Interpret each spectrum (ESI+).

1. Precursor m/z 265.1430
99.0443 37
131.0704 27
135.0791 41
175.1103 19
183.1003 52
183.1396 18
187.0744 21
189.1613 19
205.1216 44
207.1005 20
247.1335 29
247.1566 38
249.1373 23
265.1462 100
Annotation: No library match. No confident formula. Neutral losses: H2O to 247.1335, C2H4O2 to 205.1216. tR 4.9 min.

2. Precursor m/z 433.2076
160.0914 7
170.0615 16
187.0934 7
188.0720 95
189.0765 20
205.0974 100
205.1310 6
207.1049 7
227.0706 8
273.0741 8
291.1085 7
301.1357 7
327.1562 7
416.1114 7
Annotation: Tentative composition C21H29N4O6+. tR 1.4 min.
Candidates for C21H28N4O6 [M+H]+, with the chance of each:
  CC(C)C(N)C(=O)NC(CCC(=O)O)C(=O)NC(Cc1c[nH]c2ccccc12)C(=O)O: 0.05
  CC(C)(C)OC(=O)NC(CCC(=O)NC(Cc1c[nH]c2ccccc12)C(=O)O)C(N)=O: 0.03
  CC(C)C(NC(=O)C(N)CCC(=O)O)C(=O)NC(Cc1c[nH]c2ccccc12)C(=O)O: 0.03
  something else: 0.89

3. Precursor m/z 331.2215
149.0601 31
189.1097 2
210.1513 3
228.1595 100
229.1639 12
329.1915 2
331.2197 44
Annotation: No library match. Formula candidates: C16H31N2O5+, score 0.16. tR 2.4 min.

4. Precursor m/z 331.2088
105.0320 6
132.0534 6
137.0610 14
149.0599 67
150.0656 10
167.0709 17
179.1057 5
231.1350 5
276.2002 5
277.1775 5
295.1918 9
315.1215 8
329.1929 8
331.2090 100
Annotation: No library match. No confident formula. tR 4.4 min.

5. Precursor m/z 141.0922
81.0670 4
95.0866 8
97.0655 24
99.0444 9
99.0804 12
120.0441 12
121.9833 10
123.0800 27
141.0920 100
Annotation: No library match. No confident formula. Neutral losses: C3H6 to 99.0444, CH2O2 to 95.0866. By mass alone: 97.0655 C6H9O+, 95.0866 C7H11+. tR 1.2 min.

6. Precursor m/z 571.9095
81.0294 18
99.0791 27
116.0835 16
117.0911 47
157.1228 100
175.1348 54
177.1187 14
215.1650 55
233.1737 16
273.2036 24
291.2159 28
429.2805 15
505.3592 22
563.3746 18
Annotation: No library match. No confident formula. By mass alone: 157.1228 C9H17O2+. tR 8.3 min.

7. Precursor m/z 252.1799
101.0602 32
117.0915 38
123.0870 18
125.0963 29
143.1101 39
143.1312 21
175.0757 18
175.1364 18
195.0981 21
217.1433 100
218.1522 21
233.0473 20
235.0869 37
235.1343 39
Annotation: Tentative composition C11H26NO5+. Another ion of the same compound would help confirm this. tR 2.8 min.

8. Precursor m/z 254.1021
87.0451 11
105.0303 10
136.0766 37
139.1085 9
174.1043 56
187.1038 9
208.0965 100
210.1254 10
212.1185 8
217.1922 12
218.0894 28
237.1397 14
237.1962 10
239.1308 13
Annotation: Fragments: 208.0965 C11H14NO3+, 136.0766 C8H10NO+, 87.0451 C4H7O2+. [M+H]+ of C12H15NO5; a weak lead is N-Lactoyl-tyrosine (N-Lac-Tyr), CC(O)C(=O)NC(Cc1ccc(O)cc1)C(=O)O or something close to it. tR 2.1 min.
Candidates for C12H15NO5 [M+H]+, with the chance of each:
  N-Lactoyl-tyrosine (N-Lac-Tyr), CC(O)C(=O)NC(Cc1ccc(O)cc1)C(=O)O: 0.14
  something else: 0.86

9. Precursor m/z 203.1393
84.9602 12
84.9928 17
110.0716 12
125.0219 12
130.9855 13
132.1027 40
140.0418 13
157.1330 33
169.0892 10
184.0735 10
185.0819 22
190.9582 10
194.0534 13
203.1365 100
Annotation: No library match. No confident formula. Neutral losses: CH2O2 to 157.1330. By mass alone: 132.1027 C6H14NO2+. tR 0.8 min.

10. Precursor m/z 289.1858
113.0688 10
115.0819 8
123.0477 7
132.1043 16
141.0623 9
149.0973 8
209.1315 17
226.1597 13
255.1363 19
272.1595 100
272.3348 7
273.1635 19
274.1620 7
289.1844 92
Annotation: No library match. Formula candidates: C12H25N4O4+, score 0.39. Neutral losses: NH3 to 272.1595. tR 0.8 min.

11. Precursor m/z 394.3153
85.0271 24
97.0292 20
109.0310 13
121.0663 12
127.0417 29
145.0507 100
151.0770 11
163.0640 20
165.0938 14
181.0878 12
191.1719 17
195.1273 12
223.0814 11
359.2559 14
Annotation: C20H44NO6+; most likely C20H40O6 as [M+NH4]+. No structure assigned. tR 6.1 min.

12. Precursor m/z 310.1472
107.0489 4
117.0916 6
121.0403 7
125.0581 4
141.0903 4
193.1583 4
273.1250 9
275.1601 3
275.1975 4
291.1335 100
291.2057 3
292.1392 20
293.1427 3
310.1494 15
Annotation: C15H21N2O5+; most likely C15H20N2O5 as [M+H]+. No structure assigned. The selected precursor is its M+1 isotope peak. tR 3.3 min.

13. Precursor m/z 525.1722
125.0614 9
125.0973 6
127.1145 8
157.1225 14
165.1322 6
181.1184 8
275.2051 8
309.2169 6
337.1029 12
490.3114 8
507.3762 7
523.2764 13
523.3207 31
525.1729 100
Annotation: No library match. No confident formula. By mass alone: 125.0973 C8H13O+. tR 5.8 min.

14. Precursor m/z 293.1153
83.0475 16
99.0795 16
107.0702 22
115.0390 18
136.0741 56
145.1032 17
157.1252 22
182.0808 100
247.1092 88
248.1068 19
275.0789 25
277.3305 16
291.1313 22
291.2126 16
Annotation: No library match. No confident formula. Neutral losses: CH2O2 to 247.1092. By mass alone: 115.0390 C5H7O3+, 107.0702 C4H11O3+. tR 1.8 min.

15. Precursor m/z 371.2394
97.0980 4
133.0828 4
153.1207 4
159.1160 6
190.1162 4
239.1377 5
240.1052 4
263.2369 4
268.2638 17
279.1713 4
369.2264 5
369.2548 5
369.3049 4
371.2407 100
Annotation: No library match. No confident formula. tR 6.5 min.

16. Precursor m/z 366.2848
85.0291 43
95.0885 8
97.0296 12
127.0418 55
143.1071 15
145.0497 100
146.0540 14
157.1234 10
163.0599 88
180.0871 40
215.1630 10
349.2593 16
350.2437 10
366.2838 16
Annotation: Tentative composition C18H40NO6+. tR 5.4 min.

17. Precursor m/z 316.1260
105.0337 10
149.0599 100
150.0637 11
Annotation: [M+H]+ of C18H18O5; best candidate, uncertain: Diethylene glycol dibenzoate, O=C(OCCOCCOC(=O)c1ccccc1)c1ccccc1. The selected precursor is its M+1 isotope peak. tR 5.6 min.

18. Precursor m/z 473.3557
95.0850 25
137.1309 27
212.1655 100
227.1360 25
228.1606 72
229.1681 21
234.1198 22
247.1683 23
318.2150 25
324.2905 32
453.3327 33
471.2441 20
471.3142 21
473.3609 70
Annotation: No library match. No confident formula. By mass alone: 95.0850 C7H11+. tR 5.9 min.

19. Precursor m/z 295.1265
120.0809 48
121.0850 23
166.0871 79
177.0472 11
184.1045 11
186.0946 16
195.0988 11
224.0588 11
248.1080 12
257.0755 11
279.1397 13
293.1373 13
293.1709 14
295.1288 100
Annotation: [M+H]+ of C14H18N2O5; best candidate, uncertain: Glutamylphenylalanine, NC(CCC(=O)NC(Cc1ccccc1)C(=O)O)C(=O)O. tR 1.9 min.
Candidates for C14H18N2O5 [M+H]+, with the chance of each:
  Glutamylphenylalanine, NC(CCC(=O)NC(Cc1ccccc1)C(=O)O)C(=O)O: 0.57
  something else: 0.43

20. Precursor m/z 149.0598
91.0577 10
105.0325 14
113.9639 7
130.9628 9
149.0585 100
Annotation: C9H9O2+; most likely C9H8O2 as [M+H]+. No structure assigned. tR 4.9 min.

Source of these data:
Organism listed for the study: Homo sapiens
Instrument: maXis
Preparation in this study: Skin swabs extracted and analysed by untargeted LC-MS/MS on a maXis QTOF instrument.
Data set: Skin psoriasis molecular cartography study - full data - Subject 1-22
Tags: Skin, Psoriasis
